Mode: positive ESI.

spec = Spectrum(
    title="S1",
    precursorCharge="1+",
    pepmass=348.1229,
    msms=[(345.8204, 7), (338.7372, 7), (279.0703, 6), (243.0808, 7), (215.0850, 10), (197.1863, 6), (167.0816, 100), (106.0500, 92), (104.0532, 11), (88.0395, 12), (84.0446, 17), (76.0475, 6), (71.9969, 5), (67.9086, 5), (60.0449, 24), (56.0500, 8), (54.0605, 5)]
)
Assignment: Candidate ion formulas, none certain: C13H22N3O6S+ (69% of fragment height). If right, neutral C13H21N3O6S, [M+H]+. Under C13H22N3O6S+: peaks explained: 243.0808 C10H15N2O3S+, 215.0850 C9H15N2O2S+, 167.0816 C8H11N2O2+, 106.0500 C3H8NO3+, 104.0532 C4H10NS+, 88.0395 C3H6NO2+, 84.0446 C4H6NO+, 60.0449 C2H6NO+, 56.0500 C3H6N+. Elutes at 39 s.

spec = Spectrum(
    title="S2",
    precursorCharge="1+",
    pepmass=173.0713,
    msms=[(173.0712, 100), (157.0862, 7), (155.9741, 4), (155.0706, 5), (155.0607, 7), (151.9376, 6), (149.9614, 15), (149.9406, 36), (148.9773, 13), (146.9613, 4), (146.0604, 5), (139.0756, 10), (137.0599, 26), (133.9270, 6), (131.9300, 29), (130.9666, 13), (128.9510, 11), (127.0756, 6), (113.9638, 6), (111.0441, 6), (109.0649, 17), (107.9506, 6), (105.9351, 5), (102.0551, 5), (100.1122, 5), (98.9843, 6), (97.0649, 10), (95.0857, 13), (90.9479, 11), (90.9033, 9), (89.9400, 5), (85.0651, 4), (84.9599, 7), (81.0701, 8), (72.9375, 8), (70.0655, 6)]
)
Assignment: Losses from the precursor: H2O to 155.0607, HCN to 146.0604. Small ions: 109.0649 C7H9O+, 97.0649 C6H9O+, 95.0857 C7H11+, 85.0651 C5H9O+, 81.0701 C6H9+. Elutes at 41 s.

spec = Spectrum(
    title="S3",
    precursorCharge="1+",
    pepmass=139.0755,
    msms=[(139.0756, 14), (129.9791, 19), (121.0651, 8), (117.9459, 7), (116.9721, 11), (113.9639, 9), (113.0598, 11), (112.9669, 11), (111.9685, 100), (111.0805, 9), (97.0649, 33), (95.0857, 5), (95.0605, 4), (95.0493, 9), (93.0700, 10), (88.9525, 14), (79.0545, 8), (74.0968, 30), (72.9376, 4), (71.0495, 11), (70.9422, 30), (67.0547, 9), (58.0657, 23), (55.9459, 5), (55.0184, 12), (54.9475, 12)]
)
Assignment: Ion formula probably C8H11O2+. Some main peaks are unassigned, so the spectrum may be mixed. Elutes at 43 s.

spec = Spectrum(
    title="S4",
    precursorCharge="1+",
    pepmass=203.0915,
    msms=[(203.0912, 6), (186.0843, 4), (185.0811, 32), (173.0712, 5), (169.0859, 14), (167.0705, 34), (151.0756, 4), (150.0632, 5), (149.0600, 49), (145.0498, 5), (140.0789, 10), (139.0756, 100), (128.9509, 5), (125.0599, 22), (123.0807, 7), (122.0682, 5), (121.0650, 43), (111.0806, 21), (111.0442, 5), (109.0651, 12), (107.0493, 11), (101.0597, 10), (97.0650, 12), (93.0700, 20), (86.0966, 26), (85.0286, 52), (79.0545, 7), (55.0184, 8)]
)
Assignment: Losses from the precursor: H2O to 185.0811, 2 H2O to 167.0705, 3 H2O to 149.0600, CH2O2 + H2O to 139.0756. Small ions: 139.0756 C8H11O2+, 125.0599 C7H9O2+, 123.0807 C8H11O+, 111.0806 C7H11O+, 109.0651 C7H9O+, 101.0597 C5H9O2+, 97.0650 C6H9O+, 93.0700 C7H9+, 85.0286 C4H5O2+, 79.0545 C6H7+, 55.0184 C3H3O+. Elutes at 44 s.

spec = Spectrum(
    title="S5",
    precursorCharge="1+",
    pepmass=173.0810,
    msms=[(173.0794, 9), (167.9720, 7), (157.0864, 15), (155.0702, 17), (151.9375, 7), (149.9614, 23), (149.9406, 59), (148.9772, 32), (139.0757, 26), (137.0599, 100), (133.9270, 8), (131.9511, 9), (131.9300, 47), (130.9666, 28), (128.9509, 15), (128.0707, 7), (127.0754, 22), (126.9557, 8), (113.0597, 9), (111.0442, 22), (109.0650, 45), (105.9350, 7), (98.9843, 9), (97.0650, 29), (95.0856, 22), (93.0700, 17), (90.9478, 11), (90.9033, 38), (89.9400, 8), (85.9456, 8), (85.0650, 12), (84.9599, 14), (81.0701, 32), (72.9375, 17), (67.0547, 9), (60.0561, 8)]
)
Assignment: Losses from the precursor: H2O to 155.0702, 2 H2O to 137.0599, CH2O2 to 127.0754, CH2O2 + H2O to 109.0650. Small ions: 157.0864 C8H13O3+, 155.0702 C8H11O3+, 139.0757 C8H11O2+, 128.0707 C6H10NO2+, 127.0754 C7H11O2+, 113.0597 C6H9O2+, 111.0442 C6H7O2+, 109.0650 C7H9O+, 97.0650 C6H9O+, 95.0856 C7H11+, 93.0700 C7H9+, 85.0650 C5H9O+, 81.0701 C6H9+, 67.0547 C5H7+. Elutes at 45 s.

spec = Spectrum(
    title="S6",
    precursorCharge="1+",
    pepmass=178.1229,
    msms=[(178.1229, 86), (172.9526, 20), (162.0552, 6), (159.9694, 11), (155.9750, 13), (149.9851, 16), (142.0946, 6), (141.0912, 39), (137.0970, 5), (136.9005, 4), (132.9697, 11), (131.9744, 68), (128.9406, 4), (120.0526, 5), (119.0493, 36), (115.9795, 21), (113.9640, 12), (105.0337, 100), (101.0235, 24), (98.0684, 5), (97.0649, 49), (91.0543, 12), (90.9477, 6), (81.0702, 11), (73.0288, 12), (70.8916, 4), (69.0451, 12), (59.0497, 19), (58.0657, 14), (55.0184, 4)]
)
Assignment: Ion formula probably C11H16NO+. Elutes at 45 s.

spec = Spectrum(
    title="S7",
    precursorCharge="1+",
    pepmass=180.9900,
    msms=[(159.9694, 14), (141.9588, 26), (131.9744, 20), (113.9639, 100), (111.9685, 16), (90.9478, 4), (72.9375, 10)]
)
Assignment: Likely inorganic or metal-containing ion. (p = 0.80). Elutes at 55 s.

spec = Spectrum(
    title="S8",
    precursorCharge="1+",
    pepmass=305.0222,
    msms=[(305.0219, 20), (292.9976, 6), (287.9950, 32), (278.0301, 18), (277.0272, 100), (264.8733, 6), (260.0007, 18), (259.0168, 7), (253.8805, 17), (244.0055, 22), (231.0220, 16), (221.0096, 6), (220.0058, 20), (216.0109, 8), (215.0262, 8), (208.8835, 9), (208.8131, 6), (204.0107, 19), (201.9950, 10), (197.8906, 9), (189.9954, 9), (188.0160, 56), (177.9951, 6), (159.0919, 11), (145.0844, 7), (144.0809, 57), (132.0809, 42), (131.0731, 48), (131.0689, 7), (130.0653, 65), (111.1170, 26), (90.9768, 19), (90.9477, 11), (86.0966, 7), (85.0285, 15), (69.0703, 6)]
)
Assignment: Reads as iron adduct ion (FeC12H13N2O4+). (p = 0.71). Elutes at 56 s.

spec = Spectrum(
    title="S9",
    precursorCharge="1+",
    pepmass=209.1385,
    msms=[(209.1382, 5, "C9H21O5+ precursor"), (151.0967, 4, "C6H15O4+ (loss of C3H6O)"), (151.0391, 4), (149.0599, 81), (133.0861, 50, "C6H13O3+ (loss of C3H8O2)"), (105.0336, 43), (103.0754, 5, "C5H11O2+"), (90.0631, 5), (89.0598, 100, "C4H9O2+"), (87.0442, 10, "C4H7O2+"), (59.0496, 21, "C3H7O+")]
)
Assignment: Likely COCCOCCOCCOCCO (C9H20O5, [M+H]+). Likely class: Organooxygen compounds. (p = 0.74). Elutes at 57 s.
Candidates for C9H20O5 [M+H]+, with the chance of each: 0.74 COCCOCCOCCOCCO; 0.26 other

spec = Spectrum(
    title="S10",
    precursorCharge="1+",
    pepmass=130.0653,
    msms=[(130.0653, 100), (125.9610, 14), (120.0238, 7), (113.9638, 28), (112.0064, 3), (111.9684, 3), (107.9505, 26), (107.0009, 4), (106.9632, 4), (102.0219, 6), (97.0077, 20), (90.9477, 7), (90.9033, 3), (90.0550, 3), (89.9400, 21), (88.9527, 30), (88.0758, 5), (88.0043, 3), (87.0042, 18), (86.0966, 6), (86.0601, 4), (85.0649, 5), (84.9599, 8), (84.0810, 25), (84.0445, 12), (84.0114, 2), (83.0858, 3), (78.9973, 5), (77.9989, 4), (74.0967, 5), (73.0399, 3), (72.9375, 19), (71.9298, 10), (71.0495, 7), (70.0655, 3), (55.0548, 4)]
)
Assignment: Ion formula probably C9H8N+. Possibly formed in the source. Some main peaks are unassigned, so the spectrum may be mixed. Elutes at 58 s.

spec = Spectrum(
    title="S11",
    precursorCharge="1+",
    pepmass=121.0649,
    msms=[(121.0649, 100, "C8H9O+ precursor"), (105.0337, 21, "C7H5O+ (loss of CH4)"), (103.0542, 12, "C8H7+ (loss of H2O)"), (102.9369, 5), (97.0077, 11), (95.0492, 17, "C6H7O+ (loss of C2H2)"), (94.0401, 7), (93.0700, 29, "C7H9+ (loss of CO)"), (91.0543, 21, "C7H7+ (loss of CH2O)"), (89.0758, 5), (88.0234, 12), (84.9599, 27), (79.0545, 29, "C6H7+ (loss of C2H2O)"), (79.0182, 8, "C5H3O+ (loss of C3H6)"), (78.9974, 5), (70.0129, 7), (61.0401, 53), (56.0499, 5)]
)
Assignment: Composition C8H9O+; not identified further. (p = 1.00). Elutes at 58 s.

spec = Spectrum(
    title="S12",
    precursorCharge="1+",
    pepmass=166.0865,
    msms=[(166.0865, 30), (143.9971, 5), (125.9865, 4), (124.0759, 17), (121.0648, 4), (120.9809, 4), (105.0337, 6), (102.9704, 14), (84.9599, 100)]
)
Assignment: Composition C9H12NO2+; not identified further. Some main peaks are unassigned, so the spectrum may be mixed. Elutes at 60 s.

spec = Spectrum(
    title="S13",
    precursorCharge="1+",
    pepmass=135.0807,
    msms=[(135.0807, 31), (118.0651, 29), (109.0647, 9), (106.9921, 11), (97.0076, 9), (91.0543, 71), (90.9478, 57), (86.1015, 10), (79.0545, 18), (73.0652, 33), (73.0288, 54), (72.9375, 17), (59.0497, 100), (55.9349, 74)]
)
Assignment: Composition C9H11O+; not identified further. Elutes at 64 s.

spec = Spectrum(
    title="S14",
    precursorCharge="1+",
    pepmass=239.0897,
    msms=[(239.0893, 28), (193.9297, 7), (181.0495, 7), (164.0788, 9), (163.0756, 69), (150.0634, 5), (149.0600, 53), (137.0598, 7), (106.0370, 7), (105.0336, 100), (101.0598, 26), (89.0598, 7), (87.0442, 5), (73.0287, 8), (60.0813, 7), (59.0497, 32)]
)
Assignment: Composition C15H12NO2+; not identified further. The selected precursor is its M+1 isotope peak. (p = 0.97). Elutes at 66 s.

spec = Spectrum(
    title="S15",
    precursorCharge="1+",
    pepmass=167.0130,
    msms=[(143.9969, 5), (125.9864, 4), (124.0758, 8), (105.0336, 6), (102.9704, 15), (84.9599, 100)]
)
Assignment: Likely inorganic or metal-containing ion. (p = 0.80). Elutes at 67 s.

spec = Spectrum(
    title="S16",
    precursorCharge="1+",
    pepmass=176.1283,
    msms=[(159.9695, 5), (159.1017, 8, "C8H15O3+ (loss of NH3)"), (158.9614, 11), (158.0896, 6), (153.9562, 6), (149.9849, 5), (149.0235, 9), (146.9616, 22), (142.0946, 10), (141.0912, 100, "C8H13O2+ (loss of H2O + NH3)"), (135.9457, 23), (131.9744, 15), (128.9509, 61), (127.0755, 51, "C7H11O2+ (loss of CH7NO)"), (125.9612, 5), (125.0026, 7), (124.0840, 5), (123.0806, 71, "C8H11O+ (loss of 2 H2O + NH3)"), (119.0494, 5), (113.9637, 5), (107.9505, 6), (106.9920, 12), (97.0649, 33, "C6H9O+ (loss of C2H9NO2)"), (95.0856, 30, "C7H11+ (loss of CH7NO3)"), (90.9478, 11), (88.9685, 9), (85.0286, 8, "C4H5O2+ (loss of C4H13NO)"), (81.0701, 39, "C6H9+ (loss of C2H9NO3)"), (72.9375, 6), (70.0655, 5), (55.9349, 13)]
)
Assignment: Likely formula C8H14O3 ([M+NH4]+, ion C8H18NO3+). (p = 0.89). Elutes at 70 s.
Candidates for C8H14O3 [M+NH4]+, with the chance of each: 0.04 5-ethyl-5-[(1R)-1-hydroxyethyl]oxolan-2-one, CCC1(C(C)O)CCC(=O)O1; 0.04 4-ethyl-5-oxohexanoic acid, CCC(CCC(=O)O)C(C)=O; 0.04 6-(1-hydroxyethyl)-5-methyloxan-2-one, CC(O)C1OC(=O)CCC1C; 0.88 other

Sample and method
Source: Mus musculus
Instrument: Q Exactive
Sample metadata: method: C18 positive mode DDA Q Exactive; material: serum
Title: Maternal Infant Mouse Antibiotics
Keywords: antibiotics, milk
